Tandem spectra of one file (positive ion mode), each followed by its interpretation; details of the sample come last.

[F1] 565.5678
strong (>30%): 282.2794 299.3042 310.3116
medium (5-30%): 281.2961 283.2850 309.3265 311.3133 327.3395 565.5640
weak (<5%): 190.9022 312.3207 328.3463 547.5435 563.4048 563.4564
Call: Likely N-[2-(hexadecanoylamino)ethyl]octadecanamide, CCCCCCCCCCCCCCCCCC(=O)NCCNC(=O)CCCCCCCCCCCCCCC or a close isomer (C36H72N2O2, [M+H]+). Likely class: Fatty Acyls. Confidence 0.73. It comes off at 633 s.
Possible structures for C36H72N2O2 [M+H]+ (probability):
- N-[2-(hexadecanoylamino)ethyl]octadecanamide, CCCCCCCCCCCCCCCCCC(=O)NCCNC(=O)CCCCCCCCCCCCCCC, p=73%
- something else, p=27%

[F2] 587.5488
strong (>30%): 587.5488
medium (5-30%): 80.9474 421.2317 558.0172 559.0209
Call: Reads as inorganic or metal-containing ion. A better scan would help confirm this. Confidence 0.76. It comes off at 633 s.

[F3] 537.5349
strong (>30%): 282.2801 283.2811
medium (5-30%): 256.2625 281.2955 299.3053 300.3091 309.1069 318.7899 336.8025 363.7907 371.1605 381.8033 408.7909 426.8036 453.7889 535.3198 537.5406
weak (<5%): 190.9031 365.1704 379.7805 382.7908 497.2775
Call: [M+H]+ of C34H68N2O2; a weak lead is N-[2-(hexadecanoylamino)ethyl]hexadecanamide, CCCCCCCCCCCCCCCC(=O)NCCNC(=O)CCCCCCCCCCCCCCC or something close to it. Likely class: Fatty Acyls. Confidence 0.64. It comes off at 638 s.
Possible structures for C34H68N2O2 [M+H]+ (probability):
- N-[2-(hexadecanoylamino)ethyl]hexadecanamide, CCCCCCCCCCCCCCCC(=O)NCCNC(=O)CCCCCCCCCCCCCCC, p=64%
- something else, p=36%

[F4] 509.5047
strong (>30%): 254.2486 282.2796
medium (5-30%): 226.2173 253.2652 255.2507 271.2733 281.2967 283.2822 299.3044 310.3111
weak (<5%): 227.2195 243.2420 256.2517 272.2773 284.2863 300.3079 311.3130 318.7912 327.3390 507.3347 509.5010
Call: [M+H]+ of C32H64N2O2; a weak lead is N-[2-(tetradecanoylamino)ethyl]hexadecanamide, CCCCCCCCCCCCCCCC(=O)NCCNC(=O)CCCCCCCCCCCCC or something close to it. Likely class: Fatty Acyls. Confidence 0.50. It comes off at 642 s.
Possible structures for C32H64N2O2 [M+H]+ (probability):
- N-[2-(tetradecanoylamino)ethyl]hexadecanamide, CCCCCCCCCCCCCCCC(=O)NCCNC(=O)CCCCCCCCCCCCC, p=50%
- something else, p=50%

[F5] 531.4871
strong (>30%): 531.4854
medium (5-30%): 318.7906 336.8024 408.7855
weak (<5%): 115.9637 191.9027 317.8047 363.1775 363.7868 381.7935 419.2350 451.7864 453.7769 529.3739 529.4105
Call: Composition C32H64N2NaO2+; not identified further. This ion alone may not settle the call. It comes off at 644 s.

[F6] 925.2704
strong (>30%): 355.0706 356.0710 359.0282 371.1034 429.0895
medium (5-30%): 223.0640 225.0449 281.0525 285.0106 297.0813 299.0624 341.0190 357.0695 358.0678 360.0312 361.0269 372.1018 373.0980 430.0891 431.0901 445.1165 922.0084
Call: Reads as siloxane background ion. Confidence 0.95. It comes off at 656 s.

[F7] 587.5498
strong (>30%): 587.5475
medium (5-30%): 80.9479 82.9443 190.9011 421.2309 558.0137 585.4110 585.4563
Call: Reads as inorganic or metal-containing ion. A better scan would help confirm this. Confidence 0.78. It comes off at 667 s.

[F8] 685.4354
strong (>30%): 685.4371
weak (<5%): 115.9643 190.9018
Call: Reads as siloxane background ion. A better scan would help confirm this. Confidence 0.93. It comes off at 677 s.

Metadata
Source: Acinonyx jubatus
Mass spectrometer: maXis
This injection: material: feces; treatment: pre-transition diet; health: healthy
Project: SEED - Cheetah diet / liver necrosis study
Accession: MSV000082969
